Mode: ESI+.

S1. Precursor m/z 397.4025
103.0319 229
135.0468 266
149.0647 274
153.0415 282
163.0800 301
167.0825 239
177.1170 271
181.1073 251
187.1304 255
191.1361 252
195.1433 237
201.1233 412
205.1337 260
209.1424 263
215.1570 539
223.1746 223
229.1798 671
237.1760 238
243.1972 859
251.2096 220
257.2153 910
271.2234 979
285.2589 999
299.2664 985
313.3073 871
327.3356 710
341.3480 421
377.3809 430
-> Tentative composition C26H53O2+. Some main peaks are unassigned, so the spectrum may be mixed. Eluted at 61.4 min.

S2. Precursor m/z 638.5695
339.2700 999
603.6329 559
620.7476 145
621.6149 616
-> Tentative composition C39H76NO5+. Some main peaks are unassigned, so the spectrum may be mixed. Eluted at 61.6 min.

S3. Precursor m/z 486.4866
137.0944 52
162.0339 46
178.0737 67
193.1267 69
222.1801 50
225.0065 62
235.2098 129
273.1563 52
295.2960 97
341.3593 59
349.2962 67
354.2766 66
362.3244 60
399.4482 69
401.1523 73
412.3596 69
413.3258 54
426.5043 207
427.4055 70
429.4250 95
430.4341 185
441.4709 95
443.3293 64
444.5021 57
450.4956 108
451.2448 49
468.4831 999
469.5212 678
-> Tentative composition C30H64NO3+. Eluted at 61.5 min.

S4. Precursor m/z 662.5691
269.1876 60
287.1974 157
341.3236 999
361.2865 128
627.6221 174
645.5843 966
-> Tentative composition C41H76NO5+. This scan alone may not settle the call. Some main peaks are unassigned, so the spectrum may be mixed. Eluted at 61.8 min.

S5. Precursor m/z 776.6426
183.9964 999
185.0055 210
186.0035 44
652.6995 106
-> Tentative composition C44H89NO7P+. What was isolated is the M+2 isotope of that ion. Eluted at 61.7 min.

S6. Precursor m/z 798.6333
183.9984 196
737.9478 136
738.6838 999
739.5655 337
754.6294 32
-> Tentative composition C46H89NO7P+. This scan alone may not settle the call. Some main peaks are unassigned, so the spectrum may be mixed. Eluted at 61.6 min.

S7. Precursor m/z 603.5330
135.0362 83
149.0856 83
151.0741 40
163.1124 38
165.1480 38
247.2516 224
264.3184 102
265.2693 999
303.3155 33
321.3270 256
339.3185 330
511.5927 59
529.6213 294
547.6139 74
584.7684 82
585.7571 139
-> Ion formula C39H71O4+; adduct and structure open. This scan alone may not settle the call. Some main peaks are unassigned, so the spectrum may be mixed. Eluted at 61.7 min.

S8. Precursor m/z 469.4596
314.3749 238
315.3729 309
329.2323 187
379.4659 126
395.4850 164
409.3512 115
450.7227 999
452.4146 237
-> Tentative composition C30H61O3+. This scan alone may not settle the call. Eluted at 61.4 min.

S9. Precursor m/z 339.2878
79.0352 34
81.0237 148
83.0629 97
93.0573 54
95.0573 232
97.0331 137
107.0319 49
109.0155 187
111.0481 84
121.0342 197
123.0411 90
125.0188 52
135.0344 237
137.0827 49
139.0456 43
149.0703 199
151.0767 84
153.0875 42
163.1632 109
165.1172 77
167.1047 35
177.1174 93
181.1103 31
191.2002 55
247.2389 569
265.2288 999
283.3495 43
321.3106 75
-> Tentative composition C21H39O3+. This scan alone may not settle the call. Some main peaks are unassigned, so the spectrum may be mixed. Eluted at 61.4 min.

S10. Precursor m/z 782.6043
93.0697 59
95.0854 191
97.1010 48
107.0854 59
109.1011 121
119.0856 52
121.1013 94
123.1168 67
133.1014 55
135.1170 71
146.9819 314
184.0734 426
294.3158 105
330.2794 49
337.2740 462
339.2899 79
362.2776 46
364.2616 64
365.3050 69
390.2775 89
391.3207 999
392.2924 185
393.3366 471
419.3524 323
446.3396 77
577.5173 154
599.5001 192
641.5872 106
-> Ion formula C45H85NO7P+; adduct and structure open. This scan alone may not settle the call. Eluted at 61.8 min.
Peaks:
  641.5872 C43H77O3+
  577.5173 C37H69O4+
  446.3396 C24H49NO4P+
  419.3524 C27H47O3+
  393.3366 C25H45O3+
  392.2924 C20H43NO4P+
  391.3207 C25H43O3+
  390.2775 C20H41NO4P+
  365.3050 C23H41O3+
  364.2616 C18H39NO4P+
  339.2899 C21H39O3+
  337.2740 C21H37O3+
  330.2794 C22H36NO+
  294.3158 C20H40N+
  184.0734 C5H15NO4P+
  135.1170 C10H15+
  133.1014 C10H13+
  123.1168 C9H15+
  121.1013 C9H13+
  119.0856 C9H11+
  109.1011 C8H13+
  107.0854 C8H11+
  97.1010 C7H13+
  95.0854 C7H11+
  93.0697 C7H9+

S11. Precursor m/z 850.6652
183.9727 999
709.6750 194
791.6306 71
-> Tentative composition C50H93NO7P+. This scan alone may not settle the call. Eluted at 61.5 min.

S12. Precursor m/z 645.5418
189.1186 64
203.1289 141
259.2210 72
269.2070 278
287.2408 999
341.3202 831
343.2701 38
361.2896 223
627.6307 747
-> Tentative composition C41H73O5+. This scan alone may not settle the call. Some main peaks are unassigned, so the spectrum may be mixed. Eluted at 61.9 min.

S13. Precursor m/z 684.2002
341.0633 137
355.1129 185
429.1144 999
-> Likely siloxane background ion. This scan alone may not settle the call. Eluted at 61.4 min.

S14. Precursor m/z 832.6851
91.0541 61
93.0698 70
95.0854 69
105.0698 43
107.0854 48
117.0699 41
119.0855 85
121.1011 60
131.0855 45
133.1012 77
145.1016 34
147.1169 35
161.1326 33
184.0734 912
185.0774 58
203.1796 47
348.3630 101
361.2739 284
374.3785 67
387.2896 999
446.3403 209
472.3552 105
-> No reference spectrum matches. No formula scored well. By mass alone: 133.1012 C10H13+, 121.1011 C9H13+, 119.0855 C9H11+, 95.0854 C7H11+, 93.0698 C7H9+, 91.0541 C7H7+. Eluted at 61.8 min.

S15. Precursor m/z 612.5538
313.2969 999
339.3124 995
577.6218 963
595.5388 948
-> Tentative composition C37H74NO5+. This scan alone may not settle the call. Eluted at 61.3 min.

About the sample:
Species: Homo sapiens
Acquired on: LTQ Orbitrap Velos
Sample metadata: material: Calu-3 2B4 cells; method: lipidomics, positive mode; time: 24 hours; treatment: mock infection
Study: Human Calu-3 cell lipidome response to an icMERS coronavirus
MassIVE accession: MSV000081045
